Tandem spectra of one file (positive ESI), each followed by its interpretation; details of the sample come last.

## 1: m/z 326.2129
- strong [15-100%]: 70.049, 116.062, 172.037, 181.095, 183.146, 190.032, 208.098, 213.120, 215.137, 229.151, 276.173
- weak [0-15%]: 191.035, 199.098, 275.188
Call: Tentative composition C21H28NO2+. Possibly formed in the source. Much of the strong signal is not assigned to this ion. Eluted at 129 s.

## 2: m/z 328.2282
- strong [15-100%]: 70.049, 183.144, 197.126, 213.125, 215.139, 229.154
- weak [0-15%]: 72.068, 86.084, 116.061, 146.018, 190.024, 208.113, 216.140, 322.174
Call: Tentative composition C21H30NO2+. The call may need more than this one scan. Much of the strong signal is not assigned to this ion. Eluted at 131 s.

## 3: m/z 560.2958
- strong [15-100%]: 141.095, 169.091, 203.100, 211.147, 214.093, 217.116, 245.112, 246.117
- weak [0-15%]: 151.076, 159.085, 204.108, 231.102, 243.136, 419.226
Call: Tentative composition C24H42N5O10+. A better scan would help confirm this. (p = 0.66). Eluted at 133 s.

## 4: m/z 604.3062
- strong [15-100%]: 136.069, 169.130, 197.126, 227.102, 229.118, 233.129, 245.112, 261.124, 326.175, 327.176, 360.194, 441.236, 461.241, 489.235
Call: Fragment formulas: 489.235 C24H33N4O7+, 261.124 C14H17N2O3+. Likely beta-casochemotide-1, CC(C)C(NC(=O)C1CCCN1C(=O)C(N)Cc1ccc(O)cc1)C(=O)NC(CCC(=O)O)C(=O)N1CCCC1C(=O)O or a close isomer (C29H41N5O9, [M+H]+). Likely class: Polypeptides. (p = 0.73). Eluted at 139 s.
Chance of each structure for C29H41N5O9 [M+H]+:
- beta-casochemotide-1, CC(C)C(NC(=O)C1CCCN1C(=O)C(N)Cc1ccc(O)cc1)C(=O)NC(CCC(=O)O)C(=O)N1CCCC1C(=O)O 73%
- none of these 27%

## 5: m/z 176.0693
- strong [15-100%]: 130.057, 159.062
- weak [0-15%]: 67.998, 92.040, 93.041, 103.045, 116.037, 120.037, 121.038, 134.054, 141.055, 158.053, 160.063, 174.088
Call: Tentative composition C10H10NO2+. A better scan would help confirm this. Much of the strong signal is not assigned to this ion. Eluted at 140 s.

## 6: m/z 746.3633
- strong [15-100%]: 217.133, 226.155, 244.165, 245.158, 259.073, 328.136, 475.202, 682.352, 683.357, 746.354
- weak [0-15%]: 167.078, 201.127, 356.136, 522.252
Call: Likely formula C35H51N7O9S ([M+H]+, ion C35H52N7O9S+). A better scan would help confirm this. (p = 0.70). Eluted at 140 s.
Chance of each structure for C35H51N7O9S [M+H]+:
- CS(=O)CCC(NC(=O)C1CCC(=O)N1)C(=O)N1CCCC1C(=O)NC(Cc1ccccc1)C(=O)N1CCCC1C(=O)NC(CCCCN)C(=O)O (in silico) 12%
- none of these 88%

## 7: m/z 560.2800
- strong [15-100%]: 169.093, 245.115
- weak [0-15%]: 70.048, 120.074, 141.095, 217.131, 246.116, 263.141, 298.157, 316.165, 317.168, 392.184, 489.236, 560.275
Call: Likely CC(N)C(=O)N1CCCC1C(=O)NC(Cc1ccccc1)C(=O)N1CCCC1C(=O)NC(CCC(=O)O)C(=O)O or a close isomer (C27H37N5O8, [M+H]+). (p = 0.75). Eluted at 141 s.
Chance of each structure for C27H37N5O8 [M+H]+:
- CC(N)C(=O)N1CCCC1C(=O)NC(Cc1ccccc1)C(=O)N1CCCC1C(=O)NC(CCC(=O)O)C(=O)O 75%
- none of these 25%

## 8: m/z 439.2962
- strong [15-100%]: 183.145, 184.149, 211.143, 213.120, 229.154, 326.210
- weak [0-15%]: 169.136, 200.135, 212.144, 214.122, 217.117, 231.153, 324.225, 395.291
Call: Likely formula C22H38N4O5 ([M+H]+, ion C22H39N4O5+). A better scan would help confirm this. (p = 0.87). Eluted at 142 s.
Chance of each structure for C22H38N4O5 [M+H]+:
- CCC(C)C(N)C(=O)N1CCCC1C(=O)NC(CC(C)C)C(=O)N1CCCC1C(=O)O (in silico) 6%
- CC(C)CC(N)C(=O)N1CCCC1C(=O)NC(CC(C)C)C(=O)N1CCCC1C(=O)O (in silico) 5%
- CCC(C)C(NC(=O)C1CCCN1C(=O)C(N)CC(C)C)C(=O)N1CCCC1C(=O)O (in silico) 3%
- none of these 86%

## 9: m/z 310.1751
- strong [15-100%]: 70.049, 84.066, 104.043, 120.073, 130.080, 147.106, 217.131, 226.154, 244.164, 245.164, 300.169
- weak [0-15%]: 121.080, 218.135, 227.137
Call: Tentative composition C19H21FN3+. A better scan would help confirm this. Much of the strong signal is not assigned to this ion. Eluted at 143 s.

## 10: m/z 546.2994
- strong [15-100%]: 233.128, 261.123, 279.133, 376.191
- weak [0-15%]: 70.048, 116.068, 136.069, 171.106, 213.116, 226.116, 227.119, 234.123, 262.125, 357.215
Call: Tentative composition C27H40N5O7+. A better scan would help confirm this. (p = 0.71). Eluted at 144 s.
Chance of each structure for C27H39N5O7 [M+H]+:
- CC(N)C(=O)NC(C(=O)N1CCCC1C(=O)NC(Cc1ccc(O)cc1)C(=O)N1CCCC1C(=O)O)C(C)C 39%
- none of these 61%

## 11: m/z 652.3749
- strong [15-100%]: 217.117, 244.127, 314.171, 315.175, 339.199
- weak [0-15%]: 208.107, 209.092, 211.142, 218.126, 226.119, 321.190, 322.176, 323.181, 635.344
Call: Likely formula C30H49N7O9 ([M+H]+, ion C30H50N7O9+). (p = 0.86). Eluted at 144 s.
Chance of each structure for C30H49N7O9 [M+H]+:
- CC(C)CC(NC(=O)C1CCCN1C(=O)C(N)CCC(N)=O)C(=O)N1CCCC1C(=O)N1CCCC1C(=O)NC(C(=O)O)C(C)O (in silico) 13%
- none of these 87%

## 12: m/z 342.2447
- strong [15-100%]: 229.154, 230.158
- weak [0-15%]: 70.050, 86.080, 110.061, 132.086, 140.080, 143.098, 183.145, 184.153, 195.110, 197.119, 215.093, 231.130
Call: Tentative composition C22H32NO2+. A better scan would help confirm this. Much of the strong signal is not assigned to this ion. Eluted at 146 s.

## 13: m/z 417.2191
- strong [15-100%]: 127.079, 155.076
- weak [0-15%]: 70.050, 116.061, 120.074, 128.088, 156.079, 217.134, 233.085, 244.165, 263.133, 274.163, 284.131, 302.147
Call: Tentative composition C21H29N4O5+. A better scan would help confirm this. (p = 0.76). Eluted at 147 s.
Chance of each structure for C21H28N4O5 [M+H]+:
- NC(Cc1ccccc1)C(=O)N1CCCC1C(=O)NCC(=O)N1CCCC1C(=O)O 23%
- NCC(=O)N1CCCC1C(=O)NC(Cc1ccccc1)C(=O)N1CCCC1C(=O)O (in silico) 5%
- none of these 72%

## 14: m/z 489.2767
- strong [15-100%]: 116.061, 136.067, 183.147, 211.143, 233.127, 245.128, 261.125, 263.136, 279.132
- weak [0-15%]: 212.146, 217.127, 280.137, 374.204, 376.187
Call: Tentative composition C25H37N4O6+. A better scan would help confirm this. (p = 0.69). Eluted at 148 s.
Chance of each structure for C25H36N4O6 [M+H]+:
- CC(C)CC(N)C(=O)N1CCCC1C(=O)NC(Cc1ccc(O)cc1)C(=O)N1CCCC1C(=O)O 21%
- CCC(C)C(N)C(=O)N1CCCC1C(=O)NC(Cc1ccc(O)cc1)C(=O)N1CCCC1C(=O)O (in silico) 3%
- none of these 76%

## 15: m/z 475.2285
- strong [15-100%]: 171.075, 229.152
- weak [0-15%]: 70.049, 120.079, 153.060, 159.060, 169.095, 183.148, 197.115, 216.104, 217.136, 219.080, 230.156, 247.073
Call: Tentative composition C20H35N4O7S+. A better scan would help confirm this. (p = 0.81). Eluted at 148 s.

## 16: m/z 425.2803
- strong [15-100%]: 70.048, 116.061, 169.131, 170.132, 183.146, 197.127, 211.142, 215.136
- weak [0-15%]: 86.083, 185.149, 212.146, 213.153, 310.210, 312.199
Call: Tentative composition C21H37N4O5+. A better scan would help confirm this. Eluted at 148 s.

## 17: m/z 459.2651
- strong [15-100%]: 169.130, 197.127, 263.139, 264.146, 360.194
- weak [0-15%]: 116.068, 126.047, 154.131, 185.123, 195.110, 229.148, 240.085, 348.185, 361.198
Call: Tentative composition C24H35N4O5+. A better scan would help confirm this. (p = 0.76). Eluted at 150 s.

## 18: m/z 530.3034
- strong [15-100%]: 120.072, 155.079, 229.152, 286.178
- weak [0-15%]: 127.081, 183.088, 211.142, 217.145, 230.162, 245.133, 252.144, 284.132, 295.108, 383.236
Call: [M+H]+ of C27H39N5O6; a weak lead is CCC(C)C(NC(=O)C1CCCN1C(=O)CNC(=O)C1CCCN1C(=O)C(N)Cc1ccccc1)C(=O)O or something close to it. Likely class: Polypeptides. A better scan would help confirm this. (p = 0.51). Eluted at 154 s.
Chance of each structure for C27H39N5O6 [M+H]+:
- CCC(C)C(NC(=O)C1CCCN1C(=O)CNC(=O)C1CCCN1C(=O)C(N)Cc1ccccc1)C(=O)O 29%
- CC(C)CC(NC(=O)C1CCCN1C(=O)CNC(=O)C1CCCN1C(=O)C(N)Cc1ccccc1)C(=O)O (in silico) 7%
- CCC(C)C(NC(=O)C1CCCN1C(=O)C(Cc1ccccc1)NC(=O)C1CCCN1C(=O)CN)C(=O)O 3%
- none of these 61%

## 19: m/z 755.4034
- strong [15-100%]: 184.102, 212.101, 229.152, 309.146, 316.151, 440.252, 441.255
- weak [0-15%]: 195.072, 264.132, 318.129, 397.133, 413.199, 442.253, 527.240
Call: Likely formula C33H54N8O12 ([M+H]+, ion C33H55N8O12+). (p = 0.84). Eluted at 158 s.

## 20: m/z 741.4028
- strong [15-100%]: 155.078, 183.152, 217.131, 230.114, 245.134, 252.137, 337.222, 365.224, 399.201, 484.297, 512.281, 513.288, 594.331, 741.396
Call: [M+H]+ of C36H52N8O9; a weak lead is CCC(C)C(NC(=O)C1CCCN1C(=O)CNC(=O)C1CCCN1C(=O)C(N)Cc1ccccc1)C(=O)N1CCCC1C(=O)NC(CC(N)=O)C(=O)O or something close to it. (p = 0.61). Eluted at 158 s.
Chance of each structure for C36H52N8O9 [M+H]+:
- CCC(C)C(NC(=O)C1CCCN1C(=O)CNC(=O)C1CCCN1C(=O)C(N)Cc1ccccc1)C(=O)N1CCCC1C(=O)NC(CC(N)=O)C(=O)O 61%
- CC(C)CC(NC(=O)C1CCCN1C(=O)CNC(=O)C1CCCN1C(=O)C(N)Cc1ccccc1)C(=O)N1CCCC1C(=O)NC(CC(N)=O)C(=O)O (in silico) 3%
- none of these 36%

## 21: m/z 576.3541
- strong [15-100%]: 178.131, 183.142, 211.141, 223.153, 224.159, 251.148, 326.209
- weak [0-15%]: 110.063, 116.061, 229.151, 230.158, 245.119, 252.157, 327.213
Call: Likely formula C28H45N7O6 ([M+H]+, ion C28H46N7O6+). A better scan would help confirm this. (p = 0.77). Eluted at 163 s.
Chance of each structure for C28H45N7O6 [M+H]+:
- CC(C)CC(NC(=O)C1CCCN1C(=O)C(CC(C)C)NC(=O)C(N)Cc1cnc[nH]1)C(=O)N1CCCC1C(=O)O 28%
- CCC(C)C(NC(=O)C1CCCN1C(=O)C(NC(=O)C(N)Cc1cnc[nH]1)C(C)CC)C(=O)N1CCCC1C(=O)O (in silico) 3%
- none of these 69%

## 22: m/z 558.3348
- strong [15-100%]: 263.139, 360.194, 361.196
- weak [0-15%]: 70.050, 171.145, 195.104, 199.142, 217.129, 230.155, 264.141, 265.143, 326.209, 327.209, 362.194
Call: Main product ions: 360.194 C19H26N3O4+, 263.139 C14H19N2O3+. Likely CC(C)C(N)C(=O)NC(C(=O)N1CCCC1C(=O)N1CCCC1C(=O)NC(Cc1ccccc1)C(=O)O)C(C)C or a close isomer (C29H43N5O6, [M+H]+). Likely class: Polypeptides. (p = 0.76). Eluted at 163 s.
Chance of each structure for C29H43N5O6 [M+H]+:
- CC(C)C(N)C(=O)NC(C(=O)N1CCCC1C(=O)N1CCCC1C(=O)NC(Cc1ccccc1)C(=O)O)C(C)C 76%
- none of these 24%

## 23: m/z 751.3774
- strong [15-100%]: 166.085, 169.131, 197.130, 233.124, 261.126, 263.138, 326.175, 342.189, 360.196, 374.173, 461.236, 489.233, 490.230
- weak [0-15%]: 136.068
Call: Fragments: 326.175 C20H24NO3+, 263.138 C14H19N2O3+, 233.124 C8H17N4O4+, 197.130 C10H17N2O2+, 166.085 C9H12NO2+. [M+H]+ of C38H50N6O10; a weak lead is CC(C)C(NC(=O)C1CCCN1C(=O)C(N)Cc1ccc(O)cc1)C(=O)NC(CCC(=O)O)C(=O)N1CCCC1C(=O)NC(Cc1ccccc1)C(=O)O or something close to it. (p = 0.70). Eluted at 168 s.
Chance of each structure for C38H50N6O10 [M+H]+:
- CC(C)C(NC(=O)C1CCCN1C(=O)C(N)Cc1ccc(O)cc1)C(=O)NC(CCC(=O)O)C(=O)N1CCCC1C(=O)NC(Cc1ccccc1)C(=O)O 70%
- none of these 30%

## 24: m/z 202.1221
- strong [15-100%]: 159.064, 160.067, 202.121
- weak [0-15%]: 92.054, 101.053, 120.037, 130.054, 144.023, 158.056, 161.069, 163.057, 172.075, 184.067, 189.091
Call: Tentative composition C13H16NO+. A better scan would help confirm this. Much of the strong signal is not assigned to this ion. Eluted at 171 s.

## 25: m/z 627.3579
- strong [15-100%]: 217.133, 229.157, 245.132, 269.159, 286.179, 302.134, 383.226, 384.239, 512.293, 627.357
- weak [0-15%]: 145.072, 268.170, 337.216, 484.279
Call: Tentative composition C32H47N6O7+. A better scan would help confirm this. (p = 0.71). Eluted at 175 s.
Chance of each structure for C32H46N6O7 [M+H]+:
- Isoleucine, L-prolyl-phenylalanyl-prolylglycyl-prolyl-, CCC(C)C(NC(=O)C1CCCN1C(=O)CNC(=O)C1CCCN1C(=O)C(Cc1ccccc1)NC(=O)C1CCCN1)C(=O)O 30%
- none of these 70%

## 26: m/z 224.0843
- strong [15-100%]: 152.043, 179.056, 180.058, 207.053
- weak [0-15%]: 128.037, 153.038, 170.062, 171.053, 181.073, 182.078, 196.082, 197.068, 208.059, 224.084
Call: Tentative composition C13H10N3O+. A better scan would help confirm this. Much of the strong signal is not assigned to this ion. Eluted at 187 s.

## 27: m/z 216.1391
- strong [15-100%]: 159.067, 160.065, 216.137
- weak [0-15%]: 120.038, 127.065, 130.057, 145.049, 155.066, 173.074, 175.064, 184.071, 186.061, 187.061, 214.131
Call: Likely formula C14H17NO ([M+H]+, ion C14H18NO+). A better scan would help confirm this. (p = 0.84). Eluted at 196 s.

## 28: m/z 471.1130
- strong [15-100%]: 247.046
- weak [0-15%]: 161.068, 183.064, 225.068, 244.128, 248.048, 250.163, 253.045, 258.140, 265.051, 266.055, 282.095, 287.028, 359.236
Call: Tentative composition C26H16N4NaO4+. A better scan would help confirm this. (p = 0.71). Eluted at 204 s.
Chance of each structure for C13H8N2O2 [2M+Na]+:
- phenazine-1-carboxylic acid, O=C(O)c1cccc2nc3ccccc3nc12 30%
- none of these 70%

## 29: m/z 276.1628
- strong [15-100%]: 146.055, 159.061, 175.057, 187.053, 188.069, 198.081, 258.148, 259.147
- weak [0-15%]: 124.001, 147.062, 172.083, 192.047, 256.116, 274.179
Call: Tentative composition C16H22NO3+. A better scan would help confirm this. Much of the strong signal is not assigned to this ion. Eluted at 204 s.

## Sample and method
Source: Pseudomonas aeruginosa
Acquired on: microTOF LC
This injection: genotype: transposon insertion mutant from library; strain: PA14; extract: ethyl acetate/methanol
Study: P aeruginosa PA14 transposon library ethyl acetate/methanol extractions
Tags: proteomics
MassIVE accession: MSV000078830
